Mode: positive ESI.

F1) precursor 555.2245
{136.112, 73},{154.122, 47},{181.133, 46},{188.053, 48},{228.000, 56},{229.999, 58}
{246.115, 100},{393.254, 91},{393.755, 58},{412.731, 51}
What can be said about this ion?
Fragments with one fitting formula: 136.112 C9H14N+. No confident formula. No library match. Retention 188 s.

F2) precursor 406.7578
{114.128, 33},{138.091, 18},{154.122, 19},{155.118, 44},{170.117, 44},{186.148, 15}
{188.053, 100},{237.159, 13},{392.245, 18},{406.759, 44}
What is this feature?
Fragments with one fitting formula: 155.118 C8H15N2O+, 114.128 C7H16N+. No confident formula. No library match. Retention 189 s.

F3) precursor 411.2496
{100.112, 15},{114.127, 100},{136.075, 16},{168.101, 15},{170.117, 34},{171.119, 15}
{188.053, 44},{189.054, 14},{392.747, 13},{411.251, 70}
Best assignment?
Fragments with one fitting formula: 114.127 C7H16N+, 100.112 C6H14N+. No confident formula. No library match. Retention 189 s.

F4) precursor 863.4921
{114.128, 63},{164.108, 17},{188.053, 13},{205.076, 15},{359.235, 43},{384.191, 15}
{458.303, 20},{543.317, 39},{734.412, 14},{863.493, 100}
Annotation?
Fragments with one fitting formula: 164.108 C10H14NO+, 114.128 C7H16N+. No confident formula. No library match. Retention 190 s.

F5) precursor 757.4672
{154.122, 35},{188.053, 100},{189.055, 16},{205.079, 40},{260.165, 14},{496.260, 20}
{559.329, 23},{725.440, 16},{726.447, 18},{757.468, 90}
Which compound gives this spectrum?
[M+H]+ of C40H64N6O6S; a weak lead is CCC(C)C(C(CC(=O)N1CCCC1C(OC)C(C)C(=O)NC(Cc1ccccc1)c1nccs1)OC)N(C)C(=O)C(NC(=O)C(N)C(C)C)C(C)C or something close to it. Confidence 0.51. Retention 192 s.
Fragment ions: m/z 154.122 C9H16NO+; m/z 188.053 C11H10NS+; m/z 205.079 C11H13N2S+; m/z 260.165 C16H22NO2+; m/z 725.440 C39H61N6O5S+ (loss of CH4O); m/z 726.447 C39H62N6O5S+•; m/z 757.468 C40H65N6O6S+ (precursor)
Ranked candidates for C40H64N6O6S [M+H]+: CCC(C)C(C(CC(=O)N1CCCC1C(OC)C(C)C(=O)NC(Cc1ccccc1)c1nccs1)OC)N(C)C(=O)C(NC(=O)C(C)(C)NC)C(C)C: 18%; CCC(C)C(C(CC(=O)N1CCCC1C(OC)C(C)C(=O)NC(Cc1ccccc1)c1nccs1)OC)N(C)C(=O)C(NC(=O)C(C)(C)CN)C(C)C: 7%; CCC(C)C(C(CC(=O)N1CCCC1C(OC)C(C)C(=O)NC(Cc1ccccc1)c1nccs1)OC)N(C)C(=O)C(NC(=O)C(N)C(C)C)C(C)C: 4%; none of these: 71%

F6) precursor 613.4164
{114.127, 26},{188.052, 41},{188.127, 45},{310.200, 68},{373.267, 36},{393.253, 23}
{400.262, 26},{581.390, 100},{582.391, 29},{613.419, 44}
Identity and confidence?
Losses from the precursor: CH4O to 581.390. Fragments with one fitting formula: 114.127 C7H16N+. No confident formula. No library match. Retention 192 s.

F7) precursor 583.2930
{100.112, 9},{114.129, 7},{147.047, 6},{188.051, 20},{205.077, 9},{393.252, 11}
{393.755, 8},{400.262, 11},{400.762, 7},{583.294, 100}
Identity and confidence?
Fragments with one fitting formula: 114.129 C7H16N+, 100.112 C6H14N+. No confident formula. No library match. Retention 192 s.

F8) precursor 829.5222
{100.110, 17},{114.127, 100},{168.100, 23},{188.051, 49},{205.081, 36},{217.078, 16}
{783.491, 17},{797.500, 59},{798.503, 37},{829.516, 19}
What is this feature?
Fragments with one fitting formula: 114.127 C7H16N+. No confident formula. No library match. Retention 192 s.

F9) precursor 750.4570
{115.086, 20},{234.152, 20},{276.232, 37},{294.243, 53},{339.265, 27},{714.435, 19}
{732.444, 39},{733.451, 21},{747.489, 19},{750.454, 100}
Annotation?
Losses from the precursor: H2O to 732.444, 2 H2O to 714.435. Fragments with one fitting formula: 115.086 C5H11N2O+. No confident formula. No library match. Retention 195 s.

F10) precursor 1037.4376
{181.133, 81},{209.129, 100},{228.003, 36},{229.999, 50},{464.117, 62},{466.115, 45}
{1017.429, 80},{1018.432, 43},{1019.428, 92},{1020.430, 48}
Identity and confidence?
Losses from the precursor: H2O to 1019.428, HF to 1017.429. No confident formula. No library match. Retention 196 s.

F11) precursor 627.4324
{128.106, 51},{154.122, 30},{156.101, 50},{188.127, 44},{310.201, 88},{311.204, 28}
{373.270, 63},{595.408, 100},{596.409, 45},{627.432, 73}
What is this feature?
Losses from the precursor: CH4O to 595.408. No confident formula. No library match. Retention 197 s.

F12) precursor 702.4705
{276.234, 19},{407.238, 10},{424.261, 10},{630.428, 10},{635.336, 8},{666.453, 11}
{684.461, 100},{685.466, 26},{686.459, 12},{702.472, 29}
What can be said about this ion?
Losses from the precursor: H2O to 684.461. Formula candidates: C36H68N3O8S+ (87% of fragment height). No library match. Retention 197 s.

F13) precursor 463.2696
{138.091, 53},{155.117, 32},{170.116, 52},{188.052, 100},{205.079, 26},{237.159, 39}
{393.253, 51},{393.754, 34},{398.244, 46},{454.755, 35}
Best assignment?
No confident formula. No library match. Retention 198 s.

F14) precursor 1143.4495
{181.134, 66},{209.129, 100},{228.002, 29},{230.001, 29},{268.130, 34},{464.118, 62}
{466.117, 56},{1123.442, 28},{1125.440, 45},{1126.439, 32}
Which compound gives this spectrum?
Losses from the precursor: H2O to 1125.440, HF to 1123.442. No confident formula. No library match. Retention 199 s.

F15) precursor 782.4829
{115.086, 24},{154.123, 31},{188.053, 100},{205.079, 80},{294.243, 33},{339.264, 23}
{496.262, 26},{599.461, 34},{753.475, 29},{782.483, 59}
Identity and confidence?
Fragments with one fitting formula: 115.086 C5H11N2O+. No confident formula. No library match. Retention 200 s.

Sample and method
Sample origin: Cyanobacteria
MS platform: maXis
Data set: Cyanobacteria Plate 32 33 34
Repository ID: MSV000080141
